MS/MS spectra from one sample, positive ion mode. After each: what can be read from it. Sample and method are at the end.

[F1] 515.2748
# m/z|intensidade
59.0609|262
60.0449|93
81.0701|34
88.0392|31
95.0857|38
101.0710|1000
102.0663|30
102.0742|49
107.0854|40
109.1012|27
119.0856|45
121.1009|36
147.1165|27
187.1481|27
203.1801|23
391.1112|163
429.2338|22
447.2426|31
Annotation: Small ions: 101.0710 C4H9N2O+, 60.0449 C2H6NO+, 59.0609 C2H7N2+. Formula candidates: C28H39N2O7+, score 0.08. tR 292 s.

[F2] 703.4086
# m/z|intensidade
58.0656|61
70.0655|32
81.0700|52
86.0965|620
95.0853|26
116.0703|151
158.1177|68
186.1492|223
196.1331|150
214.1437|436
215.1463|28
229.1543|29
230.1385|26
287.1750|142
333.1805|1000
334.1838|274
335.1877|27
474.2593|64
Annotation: Best ion formula, uncertain: C33H59N4O12+. tR 290 s.
Peaks: 58.0656 C3H8N+; 81.0700 C6H9+; 86.0965 C5H12N+; 116.0703 C5H10NO2+; 158.1177 C8H16NO2+; 186.1492 C10H20NO2+; 196.1331 C11H18NO2+; 214.1437 C11H20NO3+; 287.1750 C17H23N2O2+; 333.1805 C18H25N2O4+

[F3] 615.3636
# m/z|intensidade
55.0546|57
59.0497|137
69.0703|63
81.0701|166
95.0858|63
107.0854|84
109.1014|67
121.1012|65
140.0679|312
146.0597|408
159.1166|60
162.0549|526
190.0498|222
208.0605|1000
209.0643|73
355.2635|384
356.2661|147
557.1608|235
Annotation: Best ion formula, uncertain: C34H51N2O8+. Class: Steroids and steroid derivatives. tR 293 s.
Peaks: 55.0546 C4H7+; 59.0497 C3H7O+; 69.0703 C5H9+; 81.0701 C6H9+; 95.0858 C7H11+; 107.0854 C8H11+; 109.1014 C8H13+; 146.0597 C9H8NO+; 159.1166 C12H15+; 162.0549 C9H8NO2+; 190.0498 C10H8NO3+; 208.0605 C10H10NO4+; 355.2635 C24H35O2+

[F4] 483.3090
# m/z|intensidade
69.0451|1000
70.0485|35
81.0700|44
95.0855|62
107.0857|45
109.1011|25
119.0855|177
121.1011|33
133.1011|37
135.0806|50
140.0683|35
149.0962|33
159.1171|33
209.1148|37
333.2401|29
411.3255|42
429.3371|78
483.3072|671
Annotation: C28H44NaO5+; most likely C28H44O5 as [M+Na]+. No structure assigned. Much of the strong signal is not assigned to this ion. tR 290 s.

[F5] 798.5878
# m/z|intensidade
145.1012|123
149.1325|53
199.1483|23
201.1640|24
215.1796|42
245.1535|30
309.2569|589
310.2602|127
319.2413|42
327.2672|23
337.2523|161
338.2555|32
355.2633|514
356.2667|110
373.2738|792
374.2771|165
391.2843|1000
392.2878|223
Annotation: Likely 12-Ketolithocholic acid, CC(CCC(=O)O)C1CCC2C3CCC4CC(O)CCC4(C)C3CC(=O)C12C or a close isomer (C24H38O4, [2M+NH4]+). Class: Steroids and steroid derivatives. Another ion of the same compound would help confirm this. tR 284 s.
Peaks: 145.1012 C11H13+; 149.1325 C11H17+; 215.1796 C16H23+; 309.2569 C23H33+; 319.2413 C24H31+; 337.2523 C24H33O+; 355.2633 C24H35O2+; 373.2738 C24H37O3+; 391.2843 C24H39O4+

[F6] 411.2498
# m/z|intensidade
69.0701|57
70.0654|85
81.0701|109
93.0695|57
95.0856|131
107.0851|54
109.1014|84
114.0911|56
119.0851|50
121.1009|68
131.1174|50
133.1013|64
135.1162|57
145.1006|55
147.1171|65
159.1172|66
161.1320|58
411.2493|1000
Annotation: Small ions: 161.1320 C12H17+, 159.1172 C12H15+, 147.1171 C11H15+, 145.1006 C11H13+, 135.1162 C10H15+, 119.0851 C9H11+, 109.1014 C8H13+, 107.0851 C8H11+, 95.0856 C7H11+, 93.0695 C7H9+, 81.0701 C6H9+, 70.0654 C4H8N+, 69.0701 C5H9+. Possible markers: 70.0654 (proline immonium). Formula candidates: C21H35N2O6+, score 0.21. tR 289 s.

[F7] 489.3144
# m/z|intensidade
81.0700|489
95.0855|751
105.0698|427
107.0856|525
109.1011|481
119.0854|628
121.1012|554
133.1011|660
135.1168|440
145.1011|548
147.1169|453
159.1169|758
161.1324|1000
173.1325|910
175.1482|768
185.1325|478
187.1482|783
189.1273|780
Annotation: Small ions: 173.1325 C13H17+, 161.1324 C12H17+, 159.1169 C12H15+, 147.1169 C11H15+, 145.1011 C11H13+, 135.1168 C10H15+, 119.0854 C9H11+, 109.1011 C8H13+, 107.0856 C8H11+, 105.0698 C8H9+, 95.0855 C7H11+, 81.0700 C6H9+. Formula candidates: C28H45N2O3S+, score 0.16. tR 282 s.

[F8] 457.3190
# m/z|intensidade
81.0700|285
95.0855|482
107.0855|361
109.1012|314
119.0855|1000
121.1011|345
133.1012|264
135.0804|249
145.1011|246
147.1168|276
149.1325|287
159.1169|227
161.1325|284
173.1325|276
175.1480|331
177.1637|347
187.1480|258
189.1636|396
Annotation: Small ions: 173.1325 C13H17+, 161.1325 C12H17+, 159.1169 C12H15+, 149.1325 C11H17+, 147.1168 C11H15+, 145.1011 C11H13+, 119.0855 C9H11+, 109.1012 C8H13+, 107.0855 C8H11+, 95.0855 C7H11+, 81.0700 C6H9+. Formula candidates: C24H46N2O4P+, score 0.10. tR 291 s.

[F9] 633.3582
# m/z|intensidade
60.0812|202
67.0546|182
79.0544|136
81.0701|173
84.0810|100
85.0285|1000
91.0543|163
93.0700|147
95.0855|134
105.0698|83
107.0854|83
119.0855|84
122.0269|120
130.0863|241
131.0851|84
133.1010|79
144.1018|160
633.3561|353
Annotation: Small ions: 131.0851 C10H11+, 119.0855 C9H11+, 107.0854 C8H11+, 105.0698 C8H9+, 95.0855 C7H11+, 93.0700 C7H9+, 91.0543 C7H7+, 85.0285 C4H5O2+, 84.0810 C5H10N+, 81.0701 C6H9+, 79.0544 C6H7+, 67.0546 C5H7+, 60.0812 C3H10N+. Possible markers: 91.0543 (benzyl or tropylium), 85.0285 (the acylcarnitine marker). tR 292 s.

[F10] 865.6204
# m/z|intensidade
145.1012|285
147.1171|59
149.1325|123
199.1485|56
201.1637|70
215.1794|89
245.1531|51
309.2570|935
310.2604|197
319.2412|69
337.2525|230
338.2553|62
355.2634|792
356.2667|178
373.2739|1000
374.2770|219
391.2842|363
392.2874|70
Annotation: Small ions: 149.1325 C11H17+, 147.1171 C11H15+, 145.1012 C11H13+. tR 285 s.

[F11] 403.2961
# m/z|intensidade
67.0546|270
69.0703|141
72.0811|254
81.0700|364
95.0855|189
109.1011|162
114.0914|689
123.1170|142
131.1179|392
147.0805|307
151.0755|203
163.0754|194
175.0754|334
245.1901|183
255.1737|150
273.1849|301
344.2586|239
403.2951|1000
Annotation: Best ion formula, uncertain: C24H39N2O3+. tR 281 s.
Peaks: 67.0546 C5H7+; 69.0703 C5H9+; 72.0811 C4H10N+; 81.0700 C6H9+; 95.0855 C7H11+; 109.1011 C8H13+; 114.0914 C6H12NO+; 123.1170 C9H15+; 131.1179 C6H15N2O+; 147.0805 C10H11O+; 151.0755 C9H11O2+; 163.0754 C10H11O2+; 175.0754 C11H11O2+; 245.1901 C17H25O+; 255.1737 C18H23O+; 273.1849 C18H25O2+; 344.2586 C22H34NO2+; 403.2951 C24H39N2O3+ (precursor)

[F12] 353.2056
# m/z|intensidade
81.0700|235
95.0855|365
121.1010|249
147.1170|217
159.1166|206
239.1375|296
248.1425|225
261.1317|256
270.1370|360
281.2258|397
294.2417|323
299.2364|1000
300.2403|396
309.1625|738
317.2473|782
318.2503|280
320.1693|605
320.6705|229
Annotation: Small ions: 159.1166 C12H15+, 147.1170 C11H15+, 95.0855 C7H11+, 81.0700 C6H9+. tR 280 s.

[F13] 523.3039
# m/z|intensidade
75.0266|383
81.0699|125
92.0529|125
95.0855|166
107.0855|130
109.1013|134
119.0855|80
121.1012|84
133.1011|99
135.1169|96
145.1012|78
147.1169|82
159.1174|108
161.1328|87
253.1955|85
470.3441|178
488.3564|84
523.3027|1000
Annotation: C30H44NaO6+; most likely C30H44O6 as [M+Na]+. No structure assigned. Another ion of the same compound would help confirm this. tR 281 s.
Peaks: 81.0699 C6H9+; 95.0855 C7H11+; 107.0855 C8H11+; 109.1013 C8H13+; 119.0855 C9H11+; 135.1169 C10H15+; 145.1012 C11H13+; 147.1169 C11H15+; 159.1174 C12H15+; 161.1328 C12H17+; 253.1955 C19H25+; 523.3027 C30H44NaO6+ (precursor)

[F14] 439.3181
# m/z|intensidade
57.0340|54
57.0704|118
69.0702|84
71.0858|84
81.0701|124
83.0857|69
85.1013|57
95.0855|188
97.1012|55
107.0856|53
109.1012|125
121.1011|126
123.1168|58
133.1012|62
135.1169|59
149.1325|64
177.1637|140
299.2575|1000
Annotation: Best ion formula, uncertain: C29H43O3+. tR 293 s.
Peaks: 57.0340 C3H5O+; 57.0704 C4H9+; 69.0702 C5H9+; 71.0858 C5H11+; 81.0701 C6H9+; 83.0857 C6H11+; 85.1013 C6H13+; 95.0855 C7H11+; 97.1012 C7H13+; 107.0856 C8H11+; 109.1012 C8H13+; 123.1168 C9H15+; 135.1169 C10H15+; 149.1325 C11H17+; 177.1637 C13H21+; 299.2575 C18H35O3+

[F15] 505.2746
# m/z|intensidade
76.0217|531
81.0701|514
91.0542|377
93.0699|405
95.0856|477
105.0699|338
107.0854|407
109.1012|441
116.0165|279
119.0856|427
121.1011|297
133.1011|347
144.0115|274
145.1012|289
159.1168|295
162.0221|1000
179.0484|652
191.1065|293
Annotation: Small ions: 159.1168 C12H15+, 145.1012 C11H13+, 119.0856 C9H11+, 109.1012 C8H13+, 107.0854 C8H11+, 105.0699 C8H9+, 95.0856 C7H11+, 93.0699 C7H9+, 91.0542 C7H7+, 81.0701 C6H9+. Possible markers: 91.0542 (benzyl or tropylium). tR 292 s.

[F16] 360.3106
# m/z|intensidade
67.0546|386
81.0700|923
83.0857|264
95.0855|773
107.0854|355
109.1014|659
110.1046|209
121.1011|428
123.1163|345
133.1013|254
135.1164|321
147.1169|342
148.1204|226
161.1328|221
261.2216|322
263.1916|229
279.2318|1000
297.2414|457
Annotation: C20H42NO4+; most likely C20H38O4 as [M+NH4]+. No structure assigned. tR 279 s.
Peaks: 67.0546 C5H7+; 81.0700 C6H9+; 83.0857 C6H11+; 95.0855 C7H11+; 107.0854 C8H11+; 109.1014 C8H13+; 123.1163 C9H15+; 135.1164 C10H15+; 147.1169 C11H15+; 161.1328 C12H17+; 261.2216 C18H29O+; 279.2318 C18H31O2+; 297.2414 C18H33O3+

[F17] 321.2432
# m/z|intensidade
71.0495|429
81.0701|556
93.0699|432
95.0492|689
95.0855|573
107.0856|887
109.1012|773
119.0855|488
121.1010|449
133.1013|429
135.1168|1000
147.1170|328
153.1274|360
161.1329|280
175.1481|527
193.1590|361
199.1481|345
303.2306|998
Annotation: C20H33O3+; most likely C20H32O3 as [M+H]+. No structure assigned. tR 285 s.
Peaks: 71.0495 C4H7O+; 81.0701 C6H9+; 93.0699 C7H9+; 95.0492 C6H7O+; 95.0855 C7H11+; 107.0856 C8H11+; 109.1012 C8H13+; 119.0855 C9H11+; 135.1168 C10H15+; 147.1170 C11H15+; 153.1274 C10H17O+; 161.1329 C12H17+; 175.1481 C13H19+; 193.1590 C13H21O+; 303.2306 C20H31O2+

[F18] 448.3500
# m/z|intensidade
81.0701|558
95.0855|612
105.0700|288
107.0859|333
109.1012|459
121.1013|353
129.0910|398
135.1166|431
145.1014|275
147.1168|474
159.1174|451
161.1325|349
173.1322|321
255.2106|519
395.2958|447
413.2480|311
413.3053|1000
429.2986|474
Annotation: Best ion formula, uncertain: C28H47O4+. The selected precursor is its M+1 isotope peak. tR 279 s.

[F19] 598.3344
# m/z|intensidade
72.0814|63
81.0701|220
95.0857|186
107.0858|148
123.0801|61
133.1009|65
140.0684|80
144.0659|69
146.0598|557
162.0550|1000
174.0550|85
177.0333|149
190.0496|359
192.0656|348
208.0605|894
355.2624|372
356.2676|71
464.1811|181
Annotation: Small ions: 144.0659 C6H10NO3+, 107.0858 C8H11+, 95.0857 C7H11+, 81.0701 C6H9+, 72.0814 C4H10N+. Formula candidates: C27H53NO11P+, score 0.26; C32H49NNaO8+, score 0.11. tR 293 s.

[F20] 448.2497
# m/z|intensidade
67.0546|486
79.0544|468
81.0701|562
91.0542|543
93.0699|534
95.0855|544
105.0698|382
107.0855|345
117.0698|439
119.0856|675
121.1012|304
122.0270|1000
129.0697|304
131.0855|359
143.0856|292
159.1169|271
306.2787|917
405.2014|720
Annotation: Small ions: 159.1169 C12H15+, 143.0856 C11H11+, 131.0855 C10H11+, 129.0697 C10H9+, 119.0856 C9H11+, 117.0698 C9H9+, 107.0855 C8H11+, 105.0698 C8H9+, 95.0855 C7H11+, 93.0699 C7H9+, 91.0542 C7H7+, 81.0701 C6H9+, 79.0544 C6H7+, 67.0546 C5H7+. Possible markers: 91.0542 (benzyl or tropylium). tR 292 s.

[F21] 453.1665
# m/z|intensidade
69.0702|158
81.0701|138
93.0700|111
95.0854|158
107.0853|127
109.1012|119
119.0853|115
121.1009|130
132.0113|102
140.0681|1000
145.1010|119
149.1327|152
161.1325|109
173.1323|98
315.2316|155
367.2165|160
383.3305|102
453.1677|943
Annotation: Small ions: 173.1323 C13H17+, 161.1325 C12H17+, 149.1327 C11H17+, 145.1010 C11H13+, 119.0853 C9H11+, 109.1012 C8H13+, 107.0853 C8H11+, 95.0854 C7H11+, 93.0700 C7H9+, 81.0701 C6H9+, 69.0702 C5H9+. tR 291 s.

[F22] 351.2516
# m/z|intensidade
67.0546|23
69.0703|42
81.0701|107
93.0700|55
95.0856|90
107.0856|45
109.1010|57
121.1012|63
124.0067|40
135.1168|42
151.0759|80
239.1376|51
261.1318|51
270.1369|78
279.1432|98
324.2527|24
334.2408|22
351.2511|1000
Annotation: Small ions: 135.1168 C10H15+, 109.1010 C8H13+, 107.0856 C8H11+, 95.0856 C7H11+, 93.0700 C7H9+, 81.0701 C6H9+, 69.0703 C5H9+, 67.0546 C5H7+. tR 293 s.

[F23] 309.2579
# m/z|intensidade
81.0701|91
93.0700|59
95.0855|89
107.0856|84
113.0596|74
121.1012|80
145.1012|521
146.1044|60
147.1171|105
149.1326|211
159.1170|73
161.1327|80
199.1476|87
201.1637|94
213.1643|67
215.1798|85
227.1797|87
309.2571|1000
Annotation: Best ion formula, uncertain: C23H33+. Possibly formed in the source. tR 285 s.
Peaks: 81.0701 C6H9+; 93.0700 C7H9+; 95.0855 C7H11+; 107.0856 C8H11+; 145.1012 C11H13+; 147.1171 C11H15+; 149.1326 C11H17+; 159.1170 C12H15+; 161.1327 C12H17+; 199.1476 C15H19+; 201.1637 C15H21+; 213.1643 C16H21+; 215.1798 C16H23+; 227.1797 C17H23+; 309.2571 C23H33+ (precursor)

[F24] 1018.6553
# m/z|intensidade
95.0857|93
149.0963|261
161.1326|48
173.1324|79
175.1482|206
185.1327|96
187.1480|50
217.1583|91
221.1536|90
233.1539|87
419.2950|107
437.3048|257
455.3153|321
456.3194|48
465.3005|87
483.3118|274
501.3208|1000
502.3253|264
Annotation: C60H92NO12+; most likely C30H44O6 as [2M+NH4]+. No structure assigned. Another ion of the same compound would help confirm this. tR 281 s.
Peaks: 95.0857 C7H11+; 149.0963 C10H13O+; 161.1326 C12H17+; 173.1324 C13H17+; 175.1482 C13H19+; 185.1327 C14H17+; 187.1480 C14H19+; 217.1583 C15H21O+; 221.1536 C14H21O2+; 233.1539 C15H21O2+; 419.2950 C29H39O2+; 437.3048 C29H41O3+; 455.3153 C29H43O4+; 465.3005 C30H41O4+; 483.3118 C30H43O5+; 501.3208 C30H45O6+

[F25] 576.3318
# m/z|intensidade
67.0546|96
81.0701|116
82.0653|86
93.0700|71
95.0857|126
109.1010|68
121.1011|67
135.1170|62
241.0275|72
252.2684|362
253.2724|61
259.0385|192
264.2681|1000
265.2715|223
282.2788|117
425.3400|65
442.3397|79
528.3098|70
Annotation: Small ions: 135.1170 C10H15+, 109.1010 C8H13+, 95.0857 C7H11+, 93.0700 C7H9+, 82.0653 C5H8N+, 81.0701 C6H9+, 67.0546 C5H7+. Formula candidates: C35H46NO6+, score 0.15. tR 290 s.

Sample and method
Sample origin: Mus musculus
Instrument: Q Exactive
Study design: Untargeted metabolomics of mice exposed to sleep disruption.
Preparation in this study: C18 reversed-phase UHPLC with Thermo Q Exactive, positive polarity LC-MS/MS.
Run details: strain: C57BL/6N; method: C18 reversed-phase UHPLC, positive mode, Q Exactive; treatment: sleep disruption (group not specified)
Data set: ONR MouseStudy
